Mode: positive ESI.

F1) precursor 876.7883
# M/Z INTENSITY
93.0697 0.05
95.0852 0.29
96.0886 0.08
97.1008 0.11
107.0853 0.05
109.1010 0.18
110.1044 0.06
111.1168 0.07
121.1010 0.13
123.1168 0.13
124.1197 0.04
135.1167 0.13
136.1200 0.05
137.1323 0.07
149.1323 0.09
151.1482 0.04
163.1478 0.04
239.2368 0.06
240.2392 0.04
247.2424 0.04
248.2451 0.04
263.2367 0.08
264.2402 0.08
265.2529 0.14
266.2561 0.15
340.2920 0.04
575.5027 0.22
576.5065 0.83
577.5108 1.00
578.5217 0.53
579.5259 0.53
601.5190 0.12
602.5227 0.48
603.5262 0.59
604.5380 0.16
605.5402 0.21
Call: Composition C55H104NO6+; not identified further. What was isolated is the M+2 isotope of that ion. Elutes at 27.5 min.

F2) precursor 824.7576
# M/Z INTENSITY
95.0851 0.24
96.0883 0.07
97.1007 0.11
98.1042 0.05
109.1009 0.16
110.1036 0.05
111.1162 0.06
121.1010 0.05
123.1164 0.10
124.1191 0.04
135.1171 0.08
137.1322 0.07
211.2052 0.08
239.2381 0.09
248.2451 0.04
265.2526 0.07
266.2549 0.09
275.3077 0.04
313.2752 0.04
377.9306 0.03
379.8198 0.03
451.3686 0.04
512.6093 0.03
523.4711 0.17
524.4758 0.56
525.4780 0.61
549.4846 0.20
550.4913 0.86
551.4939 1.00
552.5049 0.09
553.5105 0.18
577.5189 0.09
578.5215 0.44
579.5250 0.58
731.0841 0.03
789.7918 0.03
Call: Best ion formula, uncertain: C51H100NO6+. What was isolated is the M+2 isotope of that ion. Elutes at 27.5 min.

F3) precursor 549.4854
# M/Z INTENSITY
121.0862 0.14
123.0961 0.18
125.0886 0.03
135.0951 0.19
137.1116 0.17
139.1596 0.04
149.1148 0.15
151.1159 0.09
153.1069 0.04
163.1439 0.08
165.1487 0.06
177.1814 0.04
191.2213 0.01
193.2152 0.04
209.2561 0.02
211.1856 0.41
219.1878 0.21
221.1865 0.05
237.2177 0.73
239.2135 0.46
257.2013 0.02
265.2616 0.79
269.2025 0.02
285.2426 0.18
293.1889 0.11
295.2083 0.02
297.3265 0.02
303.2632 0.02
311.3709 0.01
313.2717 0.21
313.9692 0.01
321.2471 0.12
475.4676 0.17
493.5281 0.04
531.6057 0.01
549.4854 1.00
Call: Composition C35H65O4+; not identified further. This scan alone may not settle the call. Much of the strong signal is not assigned to this ion. Elutes at 27.5 min.

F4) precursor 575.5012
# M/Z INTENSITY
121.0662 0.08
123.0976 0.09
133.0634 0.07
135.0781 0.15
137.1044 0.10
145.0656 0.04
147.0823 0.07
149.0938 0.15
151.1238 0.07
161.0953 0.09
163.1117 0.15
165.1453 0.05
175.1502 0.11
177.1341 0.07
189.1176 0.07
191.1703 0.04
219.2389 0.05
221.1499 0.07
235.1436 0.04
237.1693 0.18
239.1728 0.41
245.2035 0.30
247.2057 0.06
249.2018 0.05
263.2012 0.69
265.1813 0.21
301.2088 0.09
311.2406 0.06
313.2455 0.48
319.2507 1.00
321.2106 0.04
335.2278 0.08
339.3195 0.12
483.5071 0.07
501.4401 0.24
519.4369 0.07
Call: Best ion formula, uncertain: C37H67O4+. This scan alone may not settle the call. Much of the strong signal is not assigned to this ion. Elutes at 27.5 min.

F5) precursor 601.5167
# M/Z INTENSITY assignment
91.0539 0.06 C7H7+
93.0696 0.19 C7H9+
95.0852 0.73 C7H11+
96.0885 0.04
97.1009 0.23 C7H13+
105.0697 0.05 C8H9+
107.0854 0.18 C8H11+
109.1010 0.51 C8H13+
111.0803 0.05 C7H11O+
111.1167 0.11 C8H15+
119.0855 0.07 C9H11+
121.1011 0.41 C9H13+
123.1168 0.30 C9H15+
133.1012 0.12 C10H13+
135.1169 0.39 C10H15+
137.1325 0.15 C10H17+
139.1118 0.05 C9H15O+
147.1169 0.10 C11H15+
149.1325 0.24 C11H17+
151.1481 0.10 C11H19+
153.1274 0.06 C10H17O+
161.1325 0.11 C12H17+
163.1481 0.14 C12H19+
165.1638 0.06 C12H21+
175.1480 0.10 C13H19+
177.1639 0.05 C13H21+
189.1639 0.05 C14H21+
245.2266 0.10 C18H29+
247.2421 0.13 C18H31+
263.2370 0.28 C18H31O+
264.2405 0.05
265.2525 0.22 C18H33O+
527.4824 0.06 C36H63O2+
545.4933 0.11 C36H65O3+
546.4963 0.05
601.5191 1.00 C39H69O4+ precursor
Call: Best ion formula, uncertain: C39H69O4+. Elutes at 27.6 min.

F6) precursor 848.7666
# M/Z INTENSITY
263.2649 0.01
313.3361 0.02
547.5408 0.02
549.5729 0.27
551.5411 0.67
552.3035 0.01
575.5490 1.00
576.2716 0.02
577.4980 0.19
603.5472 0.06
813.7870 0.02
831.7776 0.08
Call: Composition C53H102NO6+; not identified further. This scan alone may not settle the call. Elutes at 27.6 min.

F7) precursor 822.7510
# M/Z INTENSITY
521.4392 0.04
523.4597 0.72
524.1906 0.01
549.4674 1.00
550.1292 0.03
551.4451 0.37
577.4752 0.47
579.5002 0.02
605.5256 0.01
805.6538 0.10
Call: Best ion formula, uncertain: C51H100NO6+. This scan alone may not settle the call. Much of the strong signal is not assigned to this ion. Elutes at 27.6 min.

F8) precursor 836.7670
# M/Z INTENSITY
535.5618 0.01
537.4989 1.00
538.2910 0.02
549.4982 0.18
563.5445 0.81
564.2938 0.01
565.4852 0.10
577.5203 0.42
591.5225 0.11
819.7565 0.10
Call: Composition C52H102NO6+; not identified further. Elutes at 27.6 min.

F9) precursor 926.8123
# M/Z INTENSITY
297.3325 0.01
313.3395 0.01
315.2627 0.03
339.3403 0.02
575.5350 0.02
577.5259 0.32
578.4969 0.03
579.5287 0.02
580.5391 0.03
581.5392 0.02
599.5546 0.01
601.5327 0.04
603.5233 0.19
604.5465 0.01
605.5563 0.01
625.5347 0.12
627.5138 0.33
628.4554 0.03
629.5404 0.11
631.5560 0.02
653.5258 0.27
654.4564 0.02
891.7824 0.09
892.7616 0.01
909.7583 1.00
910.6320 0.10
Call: Best ion formula, uncertain: C59H108NO6+. Much of the strong signal is not assigned to this ion. Elutes at 27.7 min.

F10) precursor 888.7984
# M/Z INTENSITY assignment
563.4775 0.01
575.5046 0.05 C37H67O4+
589.5781 1.00
590.6667 0.03
591.4883 0.33
601.5787 0.42
603.4597 0.45
604.3078 0.01
615.5332 0.06 C40H71O4+
617.5107 0.02
629.5170 0.01
853.7289 0.04
871.7493 0.36
872.7179 0.01
Call: Best ion formula, uncertain: C56H106NO6+. Elutes at 27.7 min.

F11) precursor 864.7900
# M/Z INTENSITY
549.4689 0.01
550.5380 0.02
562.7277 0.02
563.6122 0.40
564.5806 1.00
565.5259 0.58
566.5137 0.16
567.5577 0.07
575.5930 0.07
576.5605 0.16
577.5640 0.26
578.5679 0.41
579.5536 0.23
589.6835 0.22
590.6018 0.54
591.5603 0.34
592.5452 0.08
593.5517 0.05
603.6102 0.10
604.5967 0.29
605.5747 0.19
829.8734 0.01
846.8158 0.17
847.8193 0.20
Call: Best ion formula, uncertain: C54H104NO6+. What was isolated is the M+2 isotope of that ion. Elutes at 27.8 min.

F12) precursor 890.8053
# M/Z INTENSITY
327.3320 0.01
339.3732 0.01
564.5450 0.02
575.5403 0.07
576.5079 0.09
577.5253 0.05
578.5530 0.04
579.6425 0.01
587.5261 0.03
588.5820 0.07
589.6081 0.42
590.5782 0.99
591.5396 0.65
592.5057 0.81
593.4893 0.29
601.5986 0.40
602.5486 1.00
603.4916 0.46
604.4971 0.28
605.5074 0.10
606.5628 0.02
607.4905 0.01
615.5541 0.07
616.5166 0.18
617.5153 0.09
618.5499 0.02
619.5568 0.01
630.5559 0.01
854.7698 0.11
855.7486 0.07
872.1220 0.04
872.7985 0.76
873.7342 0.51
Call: Best ion formula, uncertain: C56H106NO6+. What was isolated is the M+2 isotope of that ion. Elutes at 27.8 min.

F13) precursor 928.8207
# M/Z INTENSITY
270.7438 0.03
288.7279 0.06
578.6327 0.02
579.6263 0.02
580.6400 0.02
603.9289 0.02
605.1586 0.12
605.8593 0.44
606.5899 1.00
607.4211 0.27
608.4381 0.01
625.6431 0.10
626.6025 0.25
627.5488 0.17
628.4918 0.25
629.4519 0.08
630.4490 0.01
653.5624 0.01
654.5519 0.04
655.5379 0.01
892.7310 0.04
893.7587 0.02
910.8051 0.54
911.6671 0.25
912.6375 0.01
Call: Best ion formula, uncertain: C59H108NO6+. What was isolated is the M+2 isotope of that ion. Elutes at 27.9 min.

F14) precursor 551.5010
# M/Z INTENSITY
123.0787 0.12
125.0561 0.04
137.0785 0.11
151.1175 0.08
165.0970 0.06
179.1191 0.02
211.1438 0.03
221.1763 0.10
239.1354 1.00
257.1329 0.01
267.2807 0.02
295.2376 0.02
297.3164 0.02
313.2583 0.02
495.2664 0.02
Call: Composition C35H67O4+; not identified further. This scan alone may not settle the call. Much of the strong signal is not assigned to this ion. Elutes at 28.0 min.

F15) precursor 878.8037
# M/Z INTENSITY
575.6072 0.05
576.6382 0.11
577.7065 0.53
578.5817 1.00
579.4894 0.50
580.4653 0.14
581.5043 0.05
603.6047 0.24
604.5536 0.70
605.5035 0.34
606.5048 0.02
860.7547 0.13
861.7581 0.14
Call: Best ion formula, uncertain: C55H106NO6+. What was isolated is the M+2 isotope of that ion. Elutes at 28.1 min.

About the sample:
Organism: Homo sapiens
Extract: modified Folch chloroform/methanol
Material: plasma
Method: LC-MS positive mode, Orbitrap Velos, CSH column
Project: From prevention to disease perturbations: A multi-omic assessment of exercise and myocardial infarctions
